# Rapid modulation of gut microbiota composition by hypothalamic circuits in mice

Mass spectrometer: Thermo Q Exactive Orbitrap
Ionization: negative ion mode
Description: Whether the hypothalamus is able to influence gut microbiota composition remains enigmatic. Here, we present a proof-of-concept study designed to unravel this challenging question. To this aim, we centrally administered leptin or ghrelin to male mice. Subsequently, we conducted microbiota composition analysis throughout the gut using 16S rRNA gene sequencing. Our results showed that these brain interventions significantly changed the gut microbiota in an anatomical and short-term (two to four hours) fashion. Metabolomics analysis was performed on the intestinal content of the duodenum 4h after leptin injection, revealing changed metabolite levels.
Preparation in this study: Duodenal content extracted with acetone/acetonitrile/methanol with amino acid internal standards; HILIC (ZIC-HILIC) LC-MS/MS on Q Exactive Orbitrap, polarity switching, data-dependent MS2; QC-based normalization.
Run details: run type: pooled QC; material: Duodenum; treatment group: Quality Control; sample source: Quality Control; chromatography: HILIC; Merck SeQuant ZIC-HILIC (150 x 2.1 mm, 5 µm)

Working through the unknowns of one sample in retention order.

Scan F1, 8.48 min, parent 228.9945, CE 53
182.9897 10 C3HF6O2- (CH2O2 lost)
112.9871 30
68.9958 100 CF3-
Which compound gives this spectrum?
Tentative composition C4H3F6O4-.

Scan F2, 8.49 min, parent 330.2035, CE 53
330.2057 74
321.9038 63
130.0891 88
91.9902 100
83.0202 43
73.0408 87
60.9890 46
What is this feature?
Tentative composition C15H28N3O5-.

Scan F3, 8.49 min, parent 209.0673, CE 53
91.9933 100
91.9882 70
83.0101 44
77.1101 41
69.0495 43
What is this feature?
Tentative composition C7H13O7-. This scan alone may not settle the call. Much of the strong signal is not assigned to this ion.

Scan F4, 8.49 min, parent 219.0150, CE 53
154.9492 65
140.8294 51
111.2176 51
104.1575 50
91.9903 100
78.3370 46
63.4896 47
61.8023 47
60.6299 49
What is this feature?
Tentative composition C7H7O8-. This ion alone may not settle the call. Much of the strong signal is not assigned to this ion.

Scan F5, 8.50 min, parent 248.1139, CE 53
244.0328 52
91.9900 100
59.9359 47
59.0141 41 C2H3O2-
Identity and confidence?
Tentative composition C10H18NO6-.

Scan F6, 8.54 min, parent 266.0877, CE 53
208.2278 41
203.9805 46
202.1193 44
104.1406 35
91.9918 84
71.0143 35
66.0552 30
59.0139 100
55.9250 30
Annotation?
The ion is C9H16NO8-. This scan alone may not settle the call.

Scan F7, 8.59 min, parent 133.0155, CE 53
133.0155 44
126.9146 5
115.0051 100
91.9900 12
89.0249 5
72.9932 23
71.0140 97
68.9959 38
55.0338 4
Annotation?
Tentative composition C5HN4O-. This scan alone may not settle the call. Much of the strong signal is not assigned to this ion.

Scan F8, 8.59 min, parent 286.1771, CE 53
286.1778 100 C13H24N3O4- precursor
185.1669 39 C10H21N2O-
116.0732 32
91.9931 30
88.0410 44 C3H6NO2-
59.0873 22 C4H11-
What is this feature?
Tentative composition C13H24N3O4-.
Ranked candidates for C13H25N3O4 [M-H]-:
- Gly-Ile-Val, CCC(C)C(NC(=O)CN)C(=O)NC(C(=O)O)C(C)C 0.27
- Gly-Leu-Val, CC(C)CC(NC(=O)CN)C(=O)NC(C(=O)O)C(C)C 0.05
- CC(C)C(NC(=O)NCCCN1CCOCC1)C(=O)O 0.05
- not listed 0.63

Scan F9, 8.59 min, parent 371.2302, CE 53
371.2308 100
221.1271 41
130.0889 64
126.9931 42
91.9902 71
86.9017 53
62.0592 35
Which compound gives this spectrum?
Tentative composition C17H31N4O5-. This scan alone may not settle the call.

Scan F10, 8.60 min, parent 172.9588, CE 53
172.9591 8 C2H5O5S2- precursor
154.9486 100 C2H3O4S2- (H2O lost)
143.9051 5
112.9900 6
94.9815 11 CH3O3S- (CH2O2S lost)
91.9920 9
76.9704 29 CHO2S- (CH4O3S lost)
What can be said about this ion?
Tentative composition C2H5O5S2-. This ion alone may not settle the call. The spectrum may be mixed.

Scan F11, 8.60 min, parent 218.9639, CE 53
172.9594 16 C2H5O5S2- (CH2O2 lost)
154.9488 100 C2H3O4S2- (CH2O2 + H2O lost)
94.9813 4 CH3O3S-
91.9899 4
78.9636 4
76.9704 15 CHO2S-
69.9696 4
56.9321 4
Best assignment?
Tentative composition C3H7O7S2-.

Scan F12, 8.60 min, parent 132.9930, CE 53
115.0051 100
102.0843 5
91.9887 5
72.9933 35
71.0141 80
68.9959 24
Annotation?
Not annotated. The spectrum may be mixed.

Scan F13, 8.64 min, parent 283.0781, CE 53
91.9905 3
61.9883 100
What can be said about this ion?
Tentative composition C8H15N2O9-. This scan alone may not settle the call.

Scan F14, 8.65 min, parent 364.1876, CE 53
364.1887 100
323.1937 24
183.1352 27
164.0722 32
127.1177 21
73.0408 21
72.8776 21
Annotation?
The ion is C18H26N3O5-. This scan alone may not settle the call.

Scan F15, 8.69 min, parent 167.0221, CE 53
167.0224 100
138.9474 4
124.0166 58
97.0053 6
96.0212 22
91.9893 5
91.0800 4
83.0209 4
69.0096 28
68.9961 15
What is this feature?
Precursor loses HNCO to 124.0166.

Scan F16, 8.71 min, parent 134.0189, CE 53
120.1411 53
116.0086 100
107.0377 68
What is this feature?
Tentative composition C5HN4O-. The selected precursor is its M+1 isotope peak.

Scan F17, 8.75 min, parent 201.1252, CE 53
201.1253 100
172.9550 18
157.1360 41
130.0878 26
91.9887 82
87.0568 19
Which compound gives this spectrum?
Tentative composition C9H17N2O3-. This scan alone may not settle the call.

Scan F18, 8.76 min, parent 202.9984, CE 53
187.8152 7
167.0222 100 C5H3N4O3- (HCl lost)
124.0166 28
96.0213 12 C3H2N3O-
91.9939 12
91.9880 12
69.0096 26 C2HN2O-
Best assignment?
Tentatively Uric acid, O=c1[nH]c(=O)c2[nH]c(O)nc2[nH]1 (C5H4N4O3, [M+Cl]-). This ion alone may not settle the call.

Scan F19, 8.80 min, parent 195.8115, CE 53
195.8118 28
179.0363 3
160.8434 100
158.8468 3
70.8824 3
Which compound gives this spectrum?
Likely inorganic or metal-containing ion.

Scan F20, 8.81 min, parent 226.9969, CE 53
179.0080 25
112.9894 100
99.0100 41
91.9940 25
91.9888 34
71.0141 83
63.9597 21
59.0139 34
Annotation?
Not annotated.

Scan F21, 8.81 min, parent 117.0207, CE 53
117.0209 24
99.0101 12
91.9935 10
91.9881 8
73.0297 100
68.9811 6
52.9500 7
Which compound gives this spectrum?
Tentative composition C5HN4-. This ion alone may not settle the call.

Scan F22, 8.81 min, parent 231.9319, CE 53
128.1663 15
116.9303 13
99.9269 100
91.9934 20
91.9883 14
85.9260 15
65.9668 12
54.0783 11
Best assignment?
Likely inorganic or metal-containing ion. This scan alone may not settle the call.

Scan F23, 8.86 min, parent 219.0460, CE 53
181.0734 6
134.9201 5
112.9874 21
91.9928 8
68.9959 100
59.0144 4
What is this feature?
Tentative composition C6H14ClO6-. The selected precursor is its M+2 isotope peak.

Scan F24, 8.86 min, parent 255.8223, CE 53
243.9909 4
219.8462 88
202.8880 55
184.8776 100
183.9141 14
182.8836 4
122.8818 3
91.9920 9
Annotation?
Likely inorganic or metal-containing ion. The spectrum may be mixed.

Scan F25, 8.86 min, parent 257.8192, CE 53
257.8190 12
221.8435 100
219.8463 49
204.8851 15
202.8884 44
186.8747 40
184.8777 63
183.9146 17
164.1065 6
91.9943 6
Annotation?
Likely inorganic or metal-containing ion.

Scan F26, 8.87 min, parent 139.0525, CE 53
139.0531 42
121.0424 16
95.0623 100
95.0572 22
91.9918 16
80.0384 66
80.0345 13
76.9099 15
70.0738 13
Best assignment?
Precursor loses H2O to 121.0424, CO2 to 95.0623.

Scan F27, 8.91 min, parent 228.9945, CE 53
182.9895 8 C3HF6O2- (CH2O2 lost)
112.9870 28
68.9959 100 CF3-
Identity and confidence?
Tentative composition C4H3F6O4-.

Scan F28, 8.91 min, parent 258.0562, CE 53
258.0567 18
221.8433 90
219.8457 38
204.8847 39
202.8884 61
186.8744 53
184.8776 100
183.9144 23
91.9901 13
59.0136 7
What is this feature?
Likely inorganic or metal-containing ion.

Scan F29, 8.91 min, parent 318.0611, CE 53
282.0843 38 C10H12N5O5- (HCl lost)
247.8079 4
150.0434 100 C4H9ClN3O-
133.0170 84 C4H6ClN2O-
126.0323 39 C3H9ClNO2-
108.0217 33 C3H7ClNO-
107.0377 12 C3H8ClN2-
82.0416 5 C3H4N3-
66.0097 38
65.9986 8 C3NO-
Annotation?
Likely Guanosine, Nc1nc2c(ncn2C2OC(CO)C(O)C2O)c(=O)[nH]1 (C10H13N5O5, [M+Cl]-).
Ranked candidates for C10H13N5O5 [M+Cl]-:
- Guanosine, Nc1nc2c(ncn2C2OC(CO)C(O)C2O)c(=O)[nH]1 0.84
- 7-beta-Ribofuranosylguanine, Nc1nc2ncn(C3OC(CO)C(O)C3O)c2c(=O)[nH]1 0.03
- not listed 0.13

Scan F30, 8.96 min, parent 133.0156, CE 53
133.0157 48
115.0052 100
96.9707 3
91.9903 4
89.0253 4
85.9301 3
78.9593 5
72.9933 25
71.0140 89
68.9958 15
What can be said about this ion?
Tentative composition C5HN4O-. This scan alone may not settle the call.
